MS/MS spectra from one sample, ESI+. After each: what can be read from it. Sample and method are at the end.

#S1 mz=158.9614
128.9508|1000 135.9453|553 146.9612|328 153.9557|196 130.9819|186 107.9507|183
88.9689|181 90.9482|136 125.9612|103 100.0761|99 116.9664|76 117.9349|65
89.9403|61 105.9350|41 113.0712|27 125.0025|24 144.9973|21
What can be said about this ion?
Reads as inorganic or metal-containing ion. RT = 0.4 min

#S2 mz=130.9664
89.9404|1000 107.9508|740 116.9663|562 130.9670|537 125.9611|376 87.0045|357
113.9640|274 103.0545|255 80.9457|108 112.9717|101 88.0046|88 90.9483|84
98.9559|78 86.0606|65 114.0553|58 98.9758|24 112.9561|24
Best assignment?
Reads as inorganic or metal-containing ion. RT = 0.4 min

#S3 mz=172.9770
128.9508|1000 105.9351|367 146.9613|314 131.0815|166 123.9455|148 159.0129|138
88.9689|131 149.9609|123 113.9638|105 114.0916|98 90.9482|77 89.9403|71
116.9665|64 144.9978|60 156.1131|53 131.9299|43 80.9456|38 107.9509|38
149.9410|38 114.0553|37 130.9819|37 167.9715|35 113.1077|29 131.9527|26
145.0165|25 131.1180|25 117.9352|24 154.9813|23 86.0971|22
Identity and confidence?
Reads as inorganic or metal-containing ion. RT = 0.4 min

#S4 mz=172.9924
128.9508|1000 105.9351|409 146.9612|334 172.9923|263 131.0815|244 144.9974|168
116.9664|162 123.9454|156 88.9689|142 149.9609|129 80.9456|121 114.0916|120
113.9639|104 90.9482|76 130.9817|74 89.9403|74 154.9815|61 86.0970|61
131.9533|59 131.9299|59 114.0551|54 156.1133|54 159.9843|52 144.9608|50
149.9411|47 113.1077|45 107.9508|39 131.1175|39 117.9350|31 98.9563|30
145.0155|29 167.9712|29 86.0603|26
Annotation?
Reads as inorganic or metal-containing ion. RT = 0.4 min

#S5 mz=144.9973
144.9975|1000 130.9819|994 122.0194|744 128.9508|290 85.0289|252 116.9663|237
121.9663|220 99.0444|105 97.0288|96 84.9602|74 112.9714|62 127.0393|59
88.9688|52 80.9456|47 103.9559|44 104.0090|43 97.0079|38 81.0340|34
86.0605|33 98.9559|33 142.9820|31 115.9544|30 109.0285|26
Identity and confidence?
Mass differences fit C2H4 to 116.9663. Low-mass fragments fit 97.0288 C5H5O2+, 85.0289 C4H5O2+. RT = 0.4 min

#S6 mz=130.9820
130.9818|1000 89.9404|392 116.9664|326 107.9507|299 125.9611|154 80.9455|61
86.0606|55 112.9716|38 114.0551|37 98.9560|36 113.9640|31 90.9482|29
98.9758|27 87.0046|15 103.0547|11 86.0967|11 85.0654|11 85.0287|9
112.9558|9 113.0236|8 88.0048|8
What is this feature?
Reads as inorganic or metal-containing ion. RT = 0.4 min

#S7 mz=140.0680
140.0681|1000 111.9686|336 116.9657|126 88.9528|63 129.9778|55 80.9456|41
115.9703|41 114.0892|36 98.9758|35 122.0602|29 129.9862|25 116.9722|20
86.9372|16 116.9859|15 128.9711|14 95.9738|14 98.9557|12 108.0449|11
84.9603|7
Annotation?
Reads as inorganic or metal-containing ion. A better scan would help confirm this. RT = 0.4 min

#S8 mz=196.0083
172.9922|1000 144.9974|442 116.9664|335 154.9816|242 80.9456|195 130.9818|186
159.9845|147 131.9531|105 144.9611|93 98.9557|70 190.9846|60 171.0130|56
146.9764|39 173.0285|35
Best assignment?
Reads as inorganic or metal-containing ion. RT = 0.4 min

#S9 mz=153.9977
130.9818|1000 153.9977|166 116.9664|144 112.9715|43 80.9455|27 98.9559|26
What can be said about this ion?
Reads as inorganic or metal-containing ion. RT = 0.4 min

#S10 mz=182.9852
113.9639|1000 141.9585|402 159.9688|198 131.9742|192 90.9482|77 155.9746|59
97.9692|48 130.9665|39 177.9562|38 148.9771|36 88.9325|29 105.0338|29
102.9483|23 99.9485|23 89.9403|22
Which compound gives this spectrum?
Reads as inorganic or metal-containing ion. RT = 0.4 min

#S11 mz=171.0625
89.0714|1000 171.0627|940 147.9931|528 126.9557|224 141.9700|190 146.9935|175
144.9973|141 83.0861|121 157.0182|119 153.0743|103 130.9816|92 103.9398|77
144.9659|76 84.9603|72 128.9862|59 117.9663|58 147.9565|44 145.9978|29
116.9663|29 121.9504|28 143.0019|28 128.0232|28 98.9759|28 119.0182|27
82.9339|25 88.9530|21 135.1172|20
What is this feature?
Unassigned. RT = 0.3 min

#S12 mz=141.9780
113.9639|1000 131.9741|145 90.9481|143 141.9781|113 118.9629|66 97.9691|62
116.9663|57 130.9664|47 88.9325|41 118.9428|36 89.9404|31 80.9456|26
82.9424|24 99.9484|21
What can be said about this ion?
Reads as inorganic or metal-containing ion. RT = 0.4 min

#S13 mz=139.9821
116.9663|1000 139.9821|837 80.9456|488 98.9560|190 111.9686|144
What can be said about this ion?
Reads as inorganic or metal-containing ion. RT = 0.4 min

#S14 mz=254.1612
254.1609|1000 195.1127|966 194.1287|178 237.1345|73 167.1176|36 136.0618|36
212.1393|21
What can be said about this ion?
Tentatively Verpacamide A, NC(N)=NCCCC1NC(=O)C2CCCN2C1=O or a related isomer (C11H19N5O2, [M+H]+). Likely class: Carboxylic acids and derivatives. RT = 0.4 min.
Peak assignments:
254.1609 C11H20N5O2+ precursor
237.1345 C11H17N4O2+ loss of NH3
195.1127 C10H15N2O2+ loss of CH5N3
194.1287 C10H16N3O+ loss of CH4N2O
Structure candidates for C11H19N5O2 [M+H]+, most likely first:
0.60 Verpacamide A, NC(N)=NCCCC1NC(=O)C2CCCN2C1=O
0.40 not listed

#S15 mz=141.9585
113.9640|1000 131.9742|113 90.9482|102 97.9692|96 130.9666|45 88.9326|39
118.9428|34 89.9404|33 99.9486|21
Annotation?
Reads as inorganic or metal-containing ion. RT = 0.4 min

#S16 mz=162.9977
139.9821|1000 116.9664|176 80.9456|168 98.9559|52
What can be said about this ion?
Reads as inorganic or metal-containing ion. RT = 0.4 min

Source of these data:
Species: Streptomyces albus
MS platform: Q Exactive
Preparation in this study: Grown on ISP2 agar for 6 days; extracted with butanol or methanol; analysed on a Q Exactive.
Medium: ISP2 agar
Time: 6 days
Strain: ATCC 21838
Project: Streptomyces albus ATCC 21838
